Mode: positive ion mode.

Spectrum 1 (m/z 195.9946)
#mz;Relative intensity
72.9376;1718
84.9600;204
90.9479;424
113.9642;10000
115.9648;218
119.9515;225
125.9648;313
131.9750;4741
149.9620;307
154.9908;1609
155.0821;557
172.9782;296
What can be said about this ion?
Reads as inorganic or metal-containing ion. Elutes at 263 s.

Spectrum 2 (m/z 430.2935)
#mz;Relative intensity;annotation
55.0548;1743;C4H7+
57.0704;3521;C4H9+
59.0497;518;C3H7O+
83.0858;2174;C6H11+
87.0442;217;
89.0599;201;
98.9844;640;H4O4P+
101.0964;3796;C6H13O+
102.1000;212;
119.0861;1920;C9H11+
125.0003;280;
133.0654;624;C9H9O+
135.0812;279;
143.0111;1020;C2H8O5P+
184.0741;270;
199.0740;10000;C6H16O5P+
200.0776;634;
225.0889;223;
243.0995;228;
299.1623;6870;C12H28O6P+
300.1657;1211;
399.2514;3418;C18H40O7P+ (loss of CH5N)
400.2543;935;
413.2759;1820;
414.2793;211;
Identity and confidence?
Tentative composition C19H45NO7P+. Elutes at 316 s.

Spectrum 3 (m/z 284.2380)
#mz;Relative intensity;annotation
57.0705;106;
58.0657;509;C3H8N+
67.0547;573;C5H7+
69.0703;314;C5H9+
70.0656;138;C4H8N+
72.0813;137;
81.0703;545;C6H9+
83.0858;112;
86.0967;294;C5H12N+
95.0858;807;C7H11+
109.1017;819;C8H13+
117.0704;3452;C9H9+
118.0737;360;
121.1018;109;
123.1174;365;C9H15+
129.0705;945;C10H9+
131.0863;352;C10H11+
135.1177;126;
141.0707;452;C11H9+
143.0862;3342;C11H11+
144.0896;522;
145.1016;267;C11H13+
157.1017;1052;C12H13+
171.1175;560;C13H15+
183.1179;290;C14H15+
185.1333;395;C14H17+ (loss of C6H13N)
197.1337;718;C15H17+ (loss of C5H13N)
284.2380;10000;C20H30N+ (precursor)
What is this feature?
Likely formula C20H29N ([M+H]+, ion C20H30N+). Elutes at 266 s.
Structure candidates for C20H29N [M+H]+, most likely first: CN(C)CCC=C1c2ccccc2CCC2CCCCC12: 28%; not listed: 72%

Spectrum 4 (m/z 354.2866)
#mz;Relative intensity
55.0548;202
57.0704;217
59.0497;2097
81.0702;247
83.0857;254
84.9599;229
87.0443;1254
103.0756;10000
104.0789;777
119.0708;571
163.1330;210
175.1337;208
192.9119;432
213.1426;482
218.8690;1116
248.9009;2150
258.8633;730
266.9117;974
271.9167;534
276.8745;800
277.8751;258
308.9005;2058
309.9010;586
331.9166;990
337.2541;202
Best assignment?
Small ions: 119.0708 C5H11O3+, 103.0756 C5H11O2+, 87.0443 C4H7O2+, 59.0497 C3H7O+. No confident formula. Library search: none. Elutes at 296 s.

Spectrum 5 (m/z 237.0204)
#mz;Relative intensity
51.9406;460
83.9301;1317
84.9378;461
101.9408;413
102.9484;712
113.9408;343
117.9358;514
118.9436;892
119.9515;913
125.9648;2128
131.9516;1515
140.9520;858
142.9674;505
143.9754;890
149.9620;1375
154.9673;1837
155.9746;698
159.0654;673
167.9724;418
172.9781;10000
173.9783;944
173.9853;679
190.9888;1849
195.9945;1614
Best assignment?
Reads as inorganic or metal-containing ion. Elutes at 282 s.

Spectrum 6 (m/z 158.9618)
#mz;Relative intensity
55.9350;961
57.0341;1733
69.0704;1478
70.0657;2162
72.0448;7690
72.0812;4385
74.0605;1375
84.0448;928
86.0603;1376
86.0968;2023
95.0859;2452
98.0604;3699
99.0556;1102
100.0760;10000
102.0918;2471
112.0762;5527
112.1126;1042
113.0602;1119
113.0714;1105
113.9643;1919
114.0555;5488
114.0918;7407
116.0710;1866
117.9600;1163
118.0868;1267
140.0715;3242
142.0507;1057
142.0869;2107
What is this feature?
No confident formula. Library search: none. Elutes at 247 s.

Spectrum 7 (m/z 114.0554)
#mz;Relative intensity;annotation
55.0184;811;C3H3O+ (loss of C2H5NO)
55.0548;501;C4H7+ (loss of CHNO2)
56.0501;1245;C3H6N+ (loss of C2H2O2)
57.0340;486;C3H5O+ (loss of C2H3NO)
58.0656;382;C3H8N+ (loss of C2O2)
59.0609;4197;
60.0450;527;C2H6NO+ (loss of C3H2O)
68.0499;5537;C4H6N+ (loss of CH2O2)
69.0339;569;C4H5O+ (loss of CH3NO)
69.0703;1133;
70.0292;1304;C3H4NO+ (loss of C2H4O)
70.0655;8496;C4H8N+ (loss of CO2)
71.0496;332;
71.0608;373;
72.0448;2229;C3H6NO+ (loss of C2H2O)
72.0812;846;
73.0764;3379;
74.0604;3477;
74.0968;474;
86.0603;1484;C4H8NO+ (loss of CO)
86.0715;756;
96.0082;428;
96.0446;859;C5H6NO+ (loss of H2O)
96.0809;409;
97.0287;566;C5H5O2+ (loss of NH3)
98.0240;395;C4H4NO2+ (loss of CH4)
98.0603;519;
114.0555;10000;C5H8NO2+ (precursor)
What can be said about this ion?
Likely formula C5H7NO2 ([M+H]+, ion C5H8NO2+). Elutes at 321 s.

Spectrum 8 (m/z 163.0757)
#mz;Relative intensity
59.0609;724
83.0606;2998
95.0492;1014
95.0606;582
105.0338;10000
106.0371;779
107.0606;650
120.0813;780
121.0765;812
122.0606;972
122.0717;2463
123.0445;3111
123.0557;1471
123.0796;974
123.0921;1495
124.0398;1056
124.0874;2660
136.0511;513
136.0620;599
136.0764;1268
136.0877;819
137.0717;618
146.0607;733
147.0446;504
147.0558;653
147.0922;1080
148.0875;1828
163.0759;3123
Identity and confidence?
Likely formula C10H10O2 ([M+H]+, ion C10H11O2+). Elutes at 317 s.

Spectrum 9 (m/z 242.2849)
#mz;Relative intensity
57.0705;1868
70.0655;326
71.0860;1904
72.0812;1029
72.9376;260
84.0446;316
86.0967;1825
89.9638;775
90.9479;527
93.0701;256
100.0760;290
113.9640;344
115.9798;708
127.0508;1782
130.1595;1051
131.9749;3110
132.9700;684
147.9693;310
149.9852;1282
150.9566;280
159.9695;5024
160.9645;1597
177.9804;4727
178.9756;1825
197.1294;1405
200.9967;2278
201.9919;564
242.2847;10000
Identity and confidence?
Tentative composition C16H36N+. Much of the strong signal is not assigned to this ion. Elutes at 283 s.

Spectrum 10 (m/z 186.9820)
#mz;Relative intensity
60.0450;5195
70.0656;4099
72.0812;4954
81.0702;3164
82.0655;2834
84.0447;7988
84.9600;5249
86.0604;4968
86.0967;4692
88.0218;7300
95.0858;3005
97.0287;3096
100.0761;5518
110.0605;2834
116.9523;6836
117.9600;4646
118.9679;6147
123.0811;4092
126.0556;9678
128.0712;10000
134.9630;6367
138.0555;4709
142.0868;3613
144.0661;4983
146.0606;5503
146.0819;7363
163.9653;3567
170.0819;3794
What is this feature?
No confident formula. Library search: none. Elutes at 263 s.

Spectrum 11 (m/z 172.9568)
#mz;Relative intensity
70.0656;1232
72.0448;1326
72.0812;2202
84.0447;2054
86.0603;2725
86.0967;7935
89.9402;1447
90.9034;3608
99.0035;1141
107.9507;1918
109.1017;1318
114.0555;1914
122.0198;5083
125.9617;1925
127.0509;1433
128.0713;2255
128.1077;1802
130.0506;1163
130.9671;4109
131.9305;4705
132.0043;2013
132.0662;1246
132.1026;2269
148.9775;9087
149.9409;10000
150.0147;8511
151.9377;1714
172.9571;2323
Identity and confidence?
Reads as inorganic or metal-containing ion. Elutes at 274 s.

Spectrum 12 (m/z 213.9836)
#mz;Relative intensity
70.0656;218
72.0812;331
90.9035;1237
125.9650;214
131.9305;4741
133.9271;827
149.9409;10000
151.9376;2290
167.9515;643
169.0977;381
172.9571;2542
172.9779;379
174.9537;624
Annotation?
Reads as inorganic or metal-containing ion. Elutes at 249 s.

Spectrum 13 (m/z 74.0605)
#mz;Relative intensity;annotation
56.0501;2525;C3H6N+ (loss of H2O)
57.0341;1688;C3H5O+ (loss of NH3)
57.0453;1314;
57.0705;1587;
58.0293;504;C2H4NO+ (loss of CH4)
58.0373;67;
58.0658;51;
58.0739;55;
74.0605;10000;C3H8NO+ (precursor)
What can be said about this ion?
Likely formula C3H7NO ([M+H]+, ion C3H8NO+). Elutes at 271 s.
Structure candidates for C3H7NO [M+H]+, most likely first: Aminoacetone, CC(=O)CN: 23%; Acetone oxime, CC(C)=NO: 6%; N-Methylacetamide, CNC(C)=O: 3%; 3-Aminopropanal, NCCC=O: 3%; not listed: 65%

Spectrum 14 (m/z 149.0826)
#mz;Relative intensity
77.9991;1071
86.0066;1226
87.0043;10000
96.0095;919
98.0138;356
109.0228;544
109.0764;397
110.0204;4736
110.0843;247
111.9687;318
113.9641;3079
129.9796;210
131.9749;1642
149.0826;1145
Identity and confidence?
Tentative composition C7H9N4+. This spectrum alone may not be enough to confirm it. Much of the strong signal is not assigned to this ion. Elutes at 312 s.

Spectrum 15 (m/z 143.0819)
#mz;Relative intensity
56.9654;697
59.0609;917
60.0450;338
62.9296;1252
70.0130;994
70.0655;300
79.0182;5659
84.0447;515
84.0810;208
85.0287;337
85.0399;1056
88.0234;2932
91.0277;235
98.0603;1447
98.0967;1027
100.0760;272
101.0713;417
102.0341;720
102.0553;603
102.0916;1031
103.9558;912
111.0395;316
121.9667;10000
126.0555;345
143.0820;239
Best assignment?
Likely formula C6H10N2O2 ([M+H]+, ion C6H11N2O2+). Much of the strong signal is not assigned to this ion. Elutes at 313 s.

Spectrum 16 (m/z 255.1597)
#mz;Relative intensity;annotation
57.0704;1392;C4H9+
69.0704;641;C5H9+
70.0656;511;
72.0813;471;
81.0703;274;
83.0858;263;
86.0968;750;
89.0599;490;
95.0857;1144;C7H11+
97.1015;293;
98.0605;255;
107.0860;575;C8H11+
109.1016;2090;C8H13+
111.0809;267;
123.1175;438;C9H15+
132.9035;269;
137.0969;769;C9H13O+
139.0760;1411;C8H11O2+
143.0822;920;
149.1330;1155;C11H17+
151.1487;1061;C11H19+
153.0916;441;C9H13O2+
167.1437;593;C11H19O+ (loss of C3H4O3)
191.1437;493;C13H19O+ (loss of CH2O2 + H2O)
195.1390;10000;C12H19O2+ (loss of C2H4O2)
196.1424;1437;
211.1451;1698;
255.1599;1125;C14H23O4+ (precursor)
Identity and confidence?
Likely formula C14H22O4 ([M+H]+, ion C14H23O4+). Elutes at 249 s.

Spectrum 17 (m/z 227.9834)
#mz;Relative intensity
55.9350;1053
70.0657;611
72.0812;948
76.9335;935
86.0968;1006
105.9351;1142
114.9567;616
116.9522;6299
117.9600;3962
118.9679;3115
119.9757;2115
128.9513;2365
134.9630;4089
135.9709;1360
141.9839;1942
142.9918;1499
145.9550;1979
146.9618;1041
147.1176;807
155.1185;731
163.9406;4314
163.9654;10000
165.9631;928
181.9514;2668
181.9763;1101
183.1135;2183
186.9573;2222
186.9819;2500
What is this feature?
Reads as inorganic or metal-containing ion. Elutes at 270 s.

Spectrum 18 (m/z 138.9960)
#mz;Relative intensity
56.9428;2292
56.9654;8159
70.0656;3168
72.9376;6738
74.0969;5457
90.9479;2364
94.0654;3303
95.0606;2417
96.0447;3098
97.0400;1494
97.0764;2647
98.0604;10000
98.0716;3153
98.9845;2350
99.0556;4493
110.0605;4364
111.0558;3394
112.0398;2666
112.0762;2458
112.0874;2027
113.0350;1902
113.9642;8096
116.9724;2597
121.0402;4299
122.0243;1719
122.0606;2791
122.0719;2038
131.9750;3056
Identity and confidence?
No confident formula. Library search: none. Elutes at 269 s.

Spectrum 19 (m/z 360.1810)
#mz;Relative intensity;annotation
105.0338;3792;C7H5O+
106.0371;289;
163.0756;10000;C10H11O2+
164.0791;1221;
282.2798;215;
Annotation?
Tentatively Di(propylene glycol) dibenzoate, CC(COCC(C)OC(=O)c1ccccc1)OC(=O)c1ccccc1 (C20H22O5, [M+NH4]+). Class: Benzene and substituted derivatives. Elutes at 317 s.
Structure candidates for C20H22O5 [M+NH4]+, most likely first: Di(propylene glycol) dibenzoate, CC(COCC(C)OC(=O)c1ccccc1)OC(=O)c1ccccc1: 63%; 2-(2-benzoyloxypropoxy)propyl benzoate, CC(COC(=O)c1ccccc1)OCC(C)OC(=O)c1ccccc1: 14%; 2-(1-benzoyloxypropan-2-yloxy)propyl benzoate, CC(COC(=O)c1ccccc1)OC(C)COC(=O)c1ccccc1: 6%; 3-(3-benzoyloxypropoxy)propyl benzoate, O=C(OCCCOCCCOC(=O)c1ccccc1)c1ccccc1: 4%; not listed: 13%

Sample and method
MS platform: Q Exactive
Run type: blank
Method: blank injection
Data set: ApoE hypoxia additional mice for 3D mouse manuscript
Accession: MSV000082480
